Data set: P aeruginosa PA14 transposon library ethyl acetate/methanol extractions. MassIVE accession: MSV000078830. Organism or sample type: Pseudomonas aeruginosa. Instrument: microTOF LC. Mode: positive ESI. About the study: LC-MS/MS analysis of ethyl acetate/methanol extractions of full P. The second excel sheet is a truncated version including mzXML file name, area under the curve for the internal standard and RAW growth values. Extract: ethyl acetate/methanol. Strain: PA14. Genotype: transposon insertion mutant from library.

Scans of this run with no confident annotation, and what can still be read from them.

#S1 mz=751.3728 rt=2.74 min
751.3639  210 (C38H51N6O10+ precursor)
663.2171  133
586.3282  122
490.2365  189
489.2385  314
461.2404  241
442.3853  133
392.1910  245
376.1767  189
374.1599  196
360.1944  283
326.1746  468
265.1226  143
264.1430  122
263.1414  999
262.1212  119
261.1287  293
234.1349  122
233.1282  321 (C13H17N2O2+)
229.1595  328 (C16H21O+)
212.1100  161
209.0945  161
198.1290  129 (C14H16N+)
197.1315  391 (C15H17+)
183.1510  122 (C10H19N2O+)
181.1037  119
169.1347  217 (C9H17N2O+)
166.0895  189
[M+H]+ of C38H50N6O10; a weak lead is CC(C)C(NC(=O)C1CCCN1C(=O)C(N)Cc1ccc(O)cc1)C(=O)NC(CCC(=O)O)C(=O)N1CCCC1C(=O)NC(Cc1ccccc1)C(=O)O or something close to it. This scan alone may not settle the call. Confidence 0.69.
Structure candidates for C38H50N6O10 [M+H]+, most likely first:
- CC(C)C(NC(=O)C1CCCN1C(=O)C(N)Cc1ccc(O)cc1)C(=O)NC(CCC(=O)O)C(=O)N1CCCC1C(=O)NC(Cc1ccccc1)C(=O)O (0.69)
- something else (0.31)

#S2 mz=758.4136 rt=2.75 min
659.3210  30
641.3121  22
589.3082  47
588.3044  185
512.2739  36
491.2448  39
471.2289  42
441.2570  34
416.2454  26
415.2287  26
388.2343  22
387.2330  64
346.1847  25
345.1855  133
344.1823  999
316.1671  36
268.1675  105
262.1367  24
247.1276  61
246.1322  26
245.1309  82
229.1233  41
227.1033  194
217.1319  110
200.1101  22
199.1078  144 (C9H15N2O3+)
171.1111  25
70.0680  31
Likely formula C37H55N7O10 ([M+H]+, ion C37H56N7O10+). Likely class: Carboxylic acids and derivatives. Confidence 0.85.
Structure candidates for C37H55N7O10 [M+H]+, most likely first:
- CC(NC(=O)C(N)C(C)C)C(=O)N1CCCC1C(=O)NC(Cc1ccccc1)C(=O)N1CCCC1C(=O)NC(CCC(=O)O)C(=O)NC(C(=O)O)C(C)C (in silico) (0.22)
- something else (0.78)

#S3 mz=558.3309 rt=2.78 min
541.7557  86
441.2197  167
397.2151  59
361.1986  120
360.1925  999 (C19H26N3O4+)
346.1973  63
330.0823  55 (C14H12N5O5+)
328.2320  65 (C15H30N5O3+)
298.1453  69 (C18H20NO3+)
296.2004  59 (C20H26NO+)
266.1353  59 (C9H20N3O6+)
264.1460  77
263.1414  748
257.0532  61
235.0916  71 (C8H15N2O6+)
234.1056  57 (C8H16N3O5+)
230.1279  96 (C13H16N3O+)
229.1596  177 (C16H21O+)
213.1204  71 (C5H17N4O5+)
204.1289  59
202.1031  71
199.1419  147
195.1148  65
168.1101  124
167.1116  65
155.0997  55
124.0837  71
70.0656  77 (C4H8N+)
Likely formula C29H43N5O6 ([M+H]+, ion C29H44N5O6+). Likely class: Polypeptides. This scan alone may not settle the call. Confidence 0.90.

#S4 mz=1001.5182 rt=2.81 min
1001.5103  438 (C50H69N10O12+ precursor)
773.4149  86
772.4081  132
744.3983  120
741.3932  122
595.3278  273
594.3348  512
512.2718  133
484.2912  173
408.1847  99
399.1952  84
390.1808  162
366.2173  142
365.2164  773
338.2395  143
337.2260  999
301.1958  126
261.1235  222
252.1354  319
245.1288  203
233.1294  243 (C13H17N2O2+)
231.1149  94
230.1146  637
229.1503  102
224.1302  90
211.1425  86
183.1469  185
155.0841  240 (C12H11+)
[M+H]+ of C50H68N10O12; a weak lead is CCC(C)C(NC(=O)C1CCCN1C(=O)CNC(=O)C1CCCN1C(=O)C(Cc1ccccc1)NC(=O)C1CCCN1C(=O)C(N)Cc1ccc(O)cc1)C(=O)N1CCCC1C(=O)NC(CC(N)=O)C(=O)O or something close to it. Confidence 0.51.
Structure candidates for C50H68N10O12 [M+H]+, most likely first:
- CCC(C)C(NC(=O)C1CCCN1C(=O)CNC(=O)C1CCCN1C(=O)C(Cc1ccccc1)NC(=O)C1CCCN1C(=O)C(N)Cc1ccc(O)cc1)C(=O)N1CCCC1C(=O)NC(CC(N)=O)C(=O)O (0.30)
- something else (0.70)

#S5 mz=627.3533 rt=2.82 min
627.3468  192 (C32H47N6O7+ precursor)
439.7216  87
438.6931  85
384.2344  247
383.2286  999
365.2275  92
363.6562  76
355.1734  78
344.1961  76
342.1415  110
337.2201  105
302.1539  110 (C21H20NO+)
287.1870  119
286.1781  419
284.1383  85
258.1437  94
252.1310  135 (C7H18N5O5+)
249.1038  85 (C16H13N2O+)
247.1359  92
245.1280  170 (C14H17N2O2+)
235.1113  80 (C17H15O+)
230.1582  151
229.1558  641 (C11H21N2O3+)
217.1278  316 (C8H17N4O3+)
211.1365  80
183.1504  115 (C10H19N2O+)
180.1016  94 (C10H14NO2+)
155.0840  341 (C12H11+)
Likely formula C32H46N6O7 ([M+H]+, ion C32H47N6O7+). Confidence 0.75.
Structure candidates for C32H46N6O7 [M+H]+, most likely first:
- Isoleucine, L-prolyl-phenylalanyl-prolylglycyl-prolyl-, CCC(C)C(NC(=O)C1CCCN1C(=O)CNC(=O)C1CCCN1C(=O)C(Cc1ccccc1)NC(=O)C1CCCN1)C(=O)O (0.48)
- something else (0.52)

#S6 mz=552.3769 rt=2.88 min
508.2418  75
453.5142  69
394.7034  60
375.1835  69
361.6528  98
325.2335  64
324.2306  60 (C17H30N3O3+)
308.1078  89
300.1293  62 (C11H18N5O5+)
296.1342  73 (C12H18N5O4+)
244.1357  71 (C15H18NO2+)
243.1238  60
240.0823  58 (C18H10N+)
239.9736  62
233.1408  87
230.1142  102 (C9H16N3O4+)
229.1559  999 (C11H21N2O3+)
228.1748  66 (C16H22N+)
226.1130  73 (C5H16N5O5+)
215.1468  75
213.0890  69
212.1469  75
211.1479  586 (C16H19+)
211.0158  75
183.1467  293
155.0757  77
143.1159  58
136.0751  58 (C8H10NO+)
Likely formula C28H49N5O6 ([M+H]+, ion C28H50N5O6+). This scan alone may not settle the call. Confidence 0.85.
Structure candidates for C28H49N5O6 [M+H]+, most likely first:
- CCC(C)C(N)C(=O)N1CCCC1C(=O)NC(C(=O)N1CCCC1C(=O)NC(C(=O)O)C(C)CC)C(C)CC (in silico) (0.13)
- CC(C)CC(N)C(=O)N1CCCC1C(=O)NC(CC(C)C)C(=O)N1CCCC1C(=O)NC(CC(C)C)C(=O)O (0.04)
- something else (0.83)

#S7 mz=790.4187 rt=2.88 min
790.4156  339 (C41H56N7O9+ precursor)
709.8155  106
572.0616  164
533.1844  97 (C30H29O9+)
530.2933  97
512.7205  227
505.2430  236
498.7024  91
496.2571  166
416.1734  121
384.2307  306
383.2284  999
364.1785  121
360.1997  133
342.1719  100
287.1758  245 (C17H23N2O2+)
286.1715  442 (C8H24N5O6+)
271.1391  100
261.1260  127
247.1456  139
245.1256  106
231.1112  109
230.1544  139 (C15H20NO+)
229.1559  466 (C11H21N2O3+)
226.1191  100 (C10H16N3O3+)
215.1375  91
155.0805  239 (C7H11N2O2+)
136.0707  166 (C3H10N3O3+)
[M+H]+ of C41H55N7O9; probably CCC(C)C(NC(=O)C1CCCN1C(=O)CNC(=O)C1CCCN1C(=O)C(Cc1ccccc1)NC(=O)C1CCCN1C(=O)C(N)Cc1ccc(O)cc1)C(=O)O or a near isomer. Confidence 0.71.
Structure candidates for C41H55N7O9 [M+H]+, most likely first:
- CCC(C)C(NC(=O)C1CCCN1C(=O)CNC(=O)C1CCCN1C(=O)C(Cc1ccccc1)NC(=O)C1CCCN1C(=O)C(N)Cc1ccc(O)cc1)C(=O)O (0.71)
- something else (0.29)

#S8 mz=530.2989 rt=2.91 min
440.8174  49
429.2250  49
422.1629  62
421.6523  58
397.1382  53
376.2241  70
359.8124  65
358.6527  49
349.1322  102
312.1396  55
309.0056  49
296.1494  49
274.1471  91
247.1154  65 (C11H19O6+)
244.1379  49 (C9H18N5O3+)
230.1590  128
229.1553  999 (C11H21N2O3+)
225.0658  51 (C13H9N2O2+)
223.0717  72 (C10H11N2O4+)
213.0980  51 (C8H13N4O3+)
209.1679  67
183.1506  49 (C10H19N2O+)
168.0107  51
157.1382  58
155.0789  128
129.1033  46 (C6H13N2O+)
127.0862  116 (C6H11N2O+)
70.0683  60
[M+H]+ of C27H39N5O6; a weak lead is CCC(C)C(NC(=O)C1CCCN1C(=O)CNC(=O)C1CCCN1C(=O)C(N)Cc1ccccc1)C(=O)O or something close to it. This scan alone may not settle the call. Confidence 0.52.
Structure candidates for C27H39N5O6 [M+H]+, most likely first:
- CCC(C)C(NC(=O)C1CCCN1C(=O)CNC(=O)C1CCCN1C(=O)C(N)Cc1ccccc1)C(=O)O (0.33)
- CC(C)CC(NC(=O)C1CCCN1C(=O)CNC(=O)C1CCCN1C(=O)C(N)Cc1ccccc1)C(=O)O (in silico) (0.07)
- CCC(C)C(NC(=O)C1CCCN1C(=O)C(Cc1ccccc1)NC(=O)C1CCCN1C(=O)CN)C(=O)O (0.03)
- something else (0.57)

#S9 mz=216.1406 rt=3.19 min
216.1382  999 (C14H18NO+ precursor)
174.0877  14
173.0855  27
172.0741  115 (C11H10NO+ loss of C3H8)
168.0852  18
160.0733  137
159.0687  652
158.0531  37
147.0621  16
130.0653  31 (C9H8N+ loss of C5H10O)
120.0486  14
92.0622  19
70.0655  21
Tentatively Pseudane V, CCCCCc1cc(=O)c2ccccc2[nH]1 (C14H17NO, [M+H]+). Confidence 0.54.
Structure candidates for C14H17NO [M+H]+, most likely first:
- Pseudane V, CCCCCc1cc(=O)c2ccccc2[nH]1 (0.54)
- 2-isopentylquinoline-4-one, CC(C)CCc1cc(=O)c2ccccc2[nH]1 (0.10)
- something else (0.36)

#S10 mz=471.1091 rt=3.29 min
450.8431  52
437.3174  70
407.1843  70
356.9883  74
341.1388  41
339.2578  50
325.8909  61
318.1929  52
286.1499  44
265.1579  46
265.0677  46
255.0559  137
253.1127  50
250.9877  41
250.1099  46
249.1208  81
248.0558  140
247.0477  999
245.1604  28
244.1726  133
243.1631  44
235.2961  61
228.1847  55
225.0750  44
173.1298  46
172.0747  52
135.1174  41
The ion is C26H16N4NaO4+. This scan alone may not settle the call. Confidence 0.95.

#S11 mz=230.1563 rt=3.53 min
230.1549  999 (C15H20NO+ precursor)
228.1311  41
214.8759  58
186.0868  45
185.0839  46
184.0804  88
181.1069  36
173.0884  89
172.0770  254 (C11H10NO+ loss of C4H10)
160.0800  29
159.0691  748
147.0657  55
132.0751  41
Likely formula C15H19NO ([M+H]+, ion C15H20NO+). Confidence 0.85.

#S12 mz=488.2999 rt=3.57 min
488.2993  999 (C26H43NNaO6+ precursor)
486.2516  52
474.2841  52 (C25H41NNaO6+ loss of CH2)
470.2842  155 (C26H41NNaO5+ loss of H2O)
465.2079  61
463.1343  81
440.3092  69
413.2692  103
408.3178  56
337.2599  52 (C17H37O6+)
320.2435  64 (C16H34NO5+)
301.1571  56
282.9358  76
279.2063  59
272.2001  76
266.1558  118 (C18H20NO+)
262.1880  83
256.1544  81
245.1812  157
244.9160  76
244.1663  290 (C14H23NNaO+)
237.0696  74
233.1603  52
219.1669  66
209.1311  64
199.1507  52
183.1766  66
159.0698  91
The ion is C26H43NNaO6+. This scan alone may not settle the call. Confidence 0.92.
Structure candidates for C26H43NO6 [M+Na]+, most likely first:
- glycocholic acid, CC(CCC(=O)NCC(=O)O)C1CCC2C3C(O)CC4CC(O)CCC4(C)C3CC(O)C12C (0.14)
- something else (0.86)

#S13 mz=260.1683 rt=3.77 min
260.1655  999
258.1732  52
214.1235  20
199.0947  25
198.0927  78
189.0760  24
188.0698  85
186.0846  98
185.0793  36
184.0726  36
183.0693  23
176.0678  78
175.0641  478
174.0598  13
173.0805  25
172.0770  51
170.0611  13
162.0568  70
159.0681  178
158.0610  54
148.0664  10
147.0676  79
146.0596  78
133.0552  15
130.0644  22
Reads as calcium adduct ion (CaC15H26N+). Confidence 0.70.

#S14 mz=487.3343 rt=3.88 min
470.1415  51
419.1815  101
393.4244  62
383.1506  57
369.1328  51
359.0384  57
339.1520  48
281.9281  73
260.1664  117 (C16H22NO2+)
257.1749  48
254.0058  62
245.1744  549
245.1050  85 (C17H13N2+)
244.1690  999 (C16H22NO+)
242.1601  44
241.2225  53
238.2187  53 (C15H28NO+)
233.0624  80 (C16H9O2+)
226.2527  78 (C15H32N+)
219.1381  57 (C14H19O2+)
196.2107  55
159.0672  73
Likely HHQ, CCCCCCCc1cc(=O)c2ccccc2[nH]1 (C16H21NO, [2M+H]+). Likely class: Quinolines and derivatives. This ion alone may not settle the call. Confidence 0.88.

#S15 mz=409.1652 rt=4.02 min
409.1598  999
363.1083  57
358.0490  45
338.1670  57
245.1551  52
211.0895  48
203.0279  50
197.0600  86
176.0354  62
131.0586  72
Tentative composition C22H26NaO6+. This scan alone may not settle the call.

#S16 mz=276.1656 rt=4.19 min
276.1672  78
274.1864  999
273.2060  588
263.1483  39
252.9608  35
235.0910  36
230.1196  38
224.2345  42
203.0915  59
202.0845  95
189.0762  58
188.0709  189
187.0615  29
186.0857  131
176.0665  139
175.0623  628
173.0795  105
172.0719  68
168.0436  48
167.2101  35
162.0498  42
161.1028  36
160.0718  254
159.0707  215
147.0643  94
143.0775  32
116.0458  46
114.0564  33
Reads as calcium adduct ion (CaC15H26NO+). This scan alone may not settle the call. Confidence 0.70.

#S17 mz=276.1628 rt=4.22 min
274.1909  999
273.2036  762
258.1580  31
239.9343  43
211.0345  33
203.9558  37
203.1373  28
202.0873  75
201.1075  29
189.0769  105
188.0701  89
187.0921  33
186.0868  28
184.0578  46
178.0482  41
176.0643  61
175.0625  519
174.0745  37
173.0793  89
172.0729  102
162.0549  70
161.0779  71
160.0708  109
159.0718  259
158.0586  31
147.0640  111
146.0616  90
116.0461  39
Tentative composition C16H22NO3+. This scan alone may not settle the call. Much of the strong signal is not assigned to this ion.

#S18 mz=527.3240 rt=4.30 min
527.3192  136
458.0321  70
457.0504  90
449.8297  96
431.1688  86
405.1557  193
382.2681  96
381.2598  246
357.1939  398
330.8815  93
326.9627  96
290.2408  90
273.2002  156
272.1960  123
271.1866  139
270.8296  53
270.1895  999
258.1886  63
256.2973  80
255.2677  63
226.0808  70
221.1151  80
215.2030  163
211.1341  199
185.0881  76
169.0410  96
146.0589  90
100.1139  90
Tentative composition C26H48NaO9+. This scan alone may not settle the call.

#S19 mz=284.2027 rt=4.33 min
284.2006  404 (C19H26NO+ precursor)
268.1707  67 (C18H22NO+ loss of CH4)
254.1512  53 (C17H20NO+ loss of C2H6)
240.1410  204 (C16H18NO+ loss of C3H8)
226.1220  123 (C15H16NO+ loss of C4H10)
212.1050  146 (C14H14NO+ loss of C5H12)
202.0897  66
199.0969  155
198.0942  999
197.0812  64
196.0730  78
188.0672  105
186.0573  259
185.0848  174
184.0776  706 (C12H10NO+)
183.0667  198
182.0961  54 (C13H12N+)
175.0664  114
174.0516  102
173.0780  96
172.0757  478 (C11H10NO+)
170.0646  58
168.0800  64 (C12H10N+)
162.0540  179
160.0758  110 (C10H10NO+)
159.0672  435
158.0612  189 (C10H8NO+)
146.0609  155 (C9H8NO+)
Likely formula C19H25NO ([M+H]+, ion C19H26NO+). Confidence 0.75.
